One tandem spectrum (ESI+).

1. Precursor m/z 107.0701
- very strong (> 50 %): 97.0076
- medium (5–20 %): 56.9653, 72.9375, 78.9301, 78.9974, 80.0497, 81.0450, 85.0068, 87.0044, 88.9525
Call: Tentative composition C4H11O3+. This spectrum alone may not be enough to confirm it. Much of the strong signal is not assigned to this ion. RT 0.3 min.

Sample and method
Source: Homo sapiens
Mass spectrometer: Q Exactive
Preparation in this study: 80% ethanol extraction of NIST SRM 1950; UHPLC on Phenomenex Kinetex (1.3, 1.7, 2.6 um) and Luna (1.6 um Polar, PS) C18 columns; Thermo Q Exactive, positive mode, DDA MS2.
Run details: dose: dilution factor 625; extract: 80% ethanol; method: Kinetex 2.6 um C18; material: serum (NIST SRM 1950)
Title: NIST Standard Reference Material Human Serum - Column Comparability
